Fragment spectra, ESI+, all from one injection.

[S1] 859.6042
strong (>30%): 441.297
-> Best ion formula, uncertain: C52H84NaO8+.
Peaks: 441.297 C26H42NaO4+

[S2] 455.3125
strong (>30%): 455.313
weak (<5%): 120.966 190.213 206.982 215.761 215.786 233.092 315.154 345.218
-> Ion formula C27H44NaO4+; adduct and structure open. This ion alone may not settle the call.

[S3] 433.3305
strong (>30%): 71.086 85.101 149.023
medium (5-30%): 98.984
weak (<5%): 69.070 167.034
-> Likely formula C27H44O4 ([M+H]+, ion C27H45O4+). Class: Benzene and substituted derivatives.
Ranked candidates for C27H44O4 [M+H]+: CC(C)CCCCCCCOC(=O)c1ccccc1C(=O)OCCCCCCC(C)C, p=14% | 2-O-decyl 1-O-nonyl benzene-1,2-dicarboxylate, CCCCCCCCCCOC(=O)c1ccccc1C(=O)OCCCCCCCCC, p=9% | other, p=77%
Peaks: 71.086 C5H11+ | 85.101 C6H13+ | 149.023 C8H5O3+

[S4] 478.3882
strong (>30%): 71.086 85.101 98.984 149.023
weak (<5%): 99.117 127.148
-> Likely formula C29H48O4 ([M+NH4]+, ion C29H52NO4+). Class: Benzene and substituted derivatives.
Ranked candidates for C29H48O4 [M+NH4]+: 1-O-decyl 2-O-undecyl benzene-1,2-dicarboxylate, CCCCCCCCCCCOC(=O)c1ccccc1C(=O)OCCCCCCCCCC, p=16% | CC(C)CCCCCCCCOC(=O)c1ccccc1C(=O)OCCCCCCCC(C)C, p=4% | other, p=80%
Peaks: 71.086 C5H11+ | 85.101 C6H13+ | 149.023 C8H5O3+

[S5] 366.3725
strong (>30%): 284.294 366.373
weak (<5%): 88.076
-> [M+H]+ of C24H47NO; probably N-cyclohexyloctadecanamide, CCCCCCCCCCCCCCCCCC(=O)NC1CCCCC1 or a near isomer.
Ranked candidates for C24H47NO [M+H]+: N-cyclohexyloctadecanamide, CCCCCCCCCCCCCCCCCC(=O)NC1CCCCC1, p=77% | other, p=23%
Peaks: 284.294 C18H38NO+ | 366.373 C24H48NO+ precursor

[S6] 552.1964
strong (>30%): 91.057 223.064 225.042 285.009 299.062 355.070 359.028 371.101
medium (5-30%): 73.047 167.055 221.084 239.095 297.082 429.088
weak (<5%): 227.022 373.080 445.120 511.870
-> Reads as siloxane background ion.

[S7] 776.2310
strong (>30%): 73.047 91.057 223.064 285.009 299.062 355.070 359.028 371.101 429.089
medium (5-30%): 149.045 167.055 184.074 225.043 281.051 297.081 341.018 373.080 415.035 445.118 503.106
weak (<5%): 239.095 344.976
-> Reads as siloxane background ion.

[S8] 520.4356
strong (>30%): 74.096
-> By mass alone: 74.096 C4H12N+. Formula candidates: C32H58NO4+ (70% of fragment height).

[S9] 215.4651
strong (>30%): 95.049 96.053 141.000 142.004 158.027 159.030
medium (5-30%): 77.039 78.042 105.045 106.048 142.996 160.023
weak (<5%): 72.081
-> Unassigned.

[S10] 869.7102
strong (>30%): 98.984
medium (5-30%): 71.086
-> Best ion formula, uncertain: C48H103O8P2+.
Peaks: 71.086 C5H11+ | 98.984 H4O4P+

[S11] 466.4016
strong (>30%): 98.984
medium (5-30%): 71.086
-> Best ion formula, uncertain: C25H57NO4P+.
Peaks: 71.086 C5H11+ | 98.984 H4O4P+

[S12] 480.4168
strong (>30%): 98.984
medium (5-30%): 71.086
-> Best ion formula, uncertain: C26H59NO4P+.
Peaks: 71.086 C5H11+ | 98.984 H4O4P+

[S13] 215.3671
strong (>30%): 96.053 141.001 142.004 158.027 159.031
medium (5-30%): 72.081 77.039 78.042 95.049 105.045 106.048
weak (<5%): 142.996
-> Not annotated.

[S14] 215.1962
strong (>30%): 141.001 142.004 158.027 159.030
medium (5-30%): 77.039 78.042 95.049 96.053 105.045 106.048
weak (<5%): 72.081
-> No confident match or formula.

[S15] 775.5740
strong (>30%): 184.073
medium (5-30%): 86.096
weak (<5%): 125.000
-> Likely formula C45H79N2O6P ([M+H]+, ion C45H80N2O6P+).
Peaks: 86.096 C5H12N+ | 125.000 C2H6O4P+ | 184.073 C5H15NO4P+
